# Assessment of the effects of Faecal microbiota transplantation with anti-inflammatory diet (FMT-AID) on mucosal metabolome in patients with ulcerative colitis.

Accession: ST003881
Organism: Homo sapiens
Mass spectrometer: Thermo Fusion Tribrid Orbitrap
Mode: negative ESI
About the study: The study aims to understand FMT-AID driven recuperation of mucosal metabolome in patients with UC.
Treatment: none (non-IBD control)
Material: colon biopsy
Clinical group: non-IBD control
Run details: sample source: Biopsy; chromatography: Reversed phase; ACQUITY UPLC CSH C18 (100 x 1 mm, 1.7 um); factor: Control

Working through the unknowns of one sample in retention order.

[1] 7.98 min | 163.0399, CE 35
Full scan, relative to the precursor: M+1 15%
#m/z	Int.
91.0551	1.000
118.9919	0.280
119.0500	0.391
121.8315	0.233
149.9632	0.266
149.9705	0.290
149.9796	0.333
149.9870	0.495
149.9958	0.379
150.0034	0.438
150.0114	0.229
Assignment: Tentatively Phenylpyruvic acid, O=C(O)C(=O)Cc1ccccc1 (C9H8O3, [M-H]-). Some main peaks are unassigned, so the spectrum may be mixed.

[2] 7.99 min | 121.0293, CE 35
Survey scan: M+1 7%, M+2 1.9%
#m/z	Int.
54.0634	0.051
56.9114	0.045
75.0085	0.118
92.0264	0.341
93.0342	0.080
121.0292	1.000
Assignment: [M-H]- of C7H6O2; a weak lead is 4-hydroxybenzaldehyde, O=Cc1ccc(O)cc1 or something close to it. Likely class: Organooxygen compounds.
Annotated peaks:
- 92.0264 C6H4O-•
- 93.0342 C6H5O-
- 121.0292 C7H5O2- (precursor)
Structure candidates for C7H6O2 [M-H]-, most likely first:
- 4-hydroxybenzaldehyde, O=Cc1ccc(O)cc1 (49%)
- 3-Hydroxybenzaldehyde, O=Cc1cccc(O)c1 (18%)
- 3-(hydroxymethylidene)cyclopenta-1,4-diene-1-carbaldehyde, O=CC1=CC(=CO)C=C1 (4%)
- not listed (29%)

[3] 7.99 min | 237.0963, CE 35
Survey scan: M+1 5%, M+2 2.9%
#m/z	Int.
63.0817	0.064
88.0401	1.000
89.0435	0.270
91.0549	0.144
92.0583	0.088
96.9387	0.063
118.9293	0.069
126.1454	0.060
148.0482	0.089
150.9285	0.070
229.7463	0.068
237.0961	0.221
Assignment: [M-H]- of C12H15NO4; a weak lead is N-lactoyl-phenylalanine, CC(O)C(=O)NC(Cc1ccccc1)C(=O)O or something close to it. What was isolated is the M+1 isotope of that ion.

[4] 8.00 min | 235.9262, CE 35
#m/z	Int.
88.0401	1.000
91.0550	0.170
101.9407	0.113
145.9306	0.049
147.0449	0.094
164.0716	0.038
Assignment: Reads as inorganic or metal-containing ion. The spectrum may be mixed.

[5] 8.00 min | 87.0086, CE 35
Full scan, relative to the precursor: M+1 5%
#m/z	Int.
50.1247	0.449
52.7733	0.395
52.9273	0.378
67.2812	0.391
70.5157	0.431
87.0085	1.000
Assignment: Ion formula probably C3H3O3-. Possibly formed in the source. Some main peaks are unassigned, so the spectrum may be mixed.

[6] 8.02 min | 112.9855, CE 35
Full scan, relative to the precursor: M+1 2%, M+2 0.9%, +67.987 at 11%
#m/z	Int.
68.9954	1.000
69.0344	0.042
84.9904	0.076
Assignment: [M-H]- of C2HF3O2, probably Trifluoroacetic acid, O=C(O)C(F)(F)F.
Annotated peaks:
- 68.9954 CF3-
- 84.9904 CF3O-
Structure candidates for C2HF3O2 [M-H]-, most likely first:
- Trifluoroacetic acid, O=C(O)C(F)(F)F (81%)
- not listed (19%)

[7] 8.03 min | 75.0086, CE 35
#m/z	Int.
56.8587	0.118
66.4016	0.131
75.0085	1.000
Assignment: Ion formula probably C2H3O3-. Possibly formed in the source.

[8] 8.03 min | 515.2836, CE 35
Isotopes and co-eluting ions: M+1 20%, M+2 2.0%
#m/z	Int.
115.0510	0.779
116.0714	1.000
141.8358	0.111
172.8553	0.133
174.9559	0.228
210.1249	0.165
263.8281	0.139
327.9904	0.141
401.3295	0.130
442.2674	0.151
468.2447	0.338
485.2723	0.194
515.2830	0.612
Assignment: Likely formula C22H40N6O8 ([M-H]-, ion C22H39N6O8-). This scan alone may not settle the call.
Annotated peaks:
- 115.0510 C4H7N2O2-
- 116.0714 C5H10NO2-
- 210.1249 C10H16N3O2-
- 468.2447 C21H34N5O7-
- 485.2723 C21H37N6O7-
- 515.2830 C22H39N6O8- (precursor)
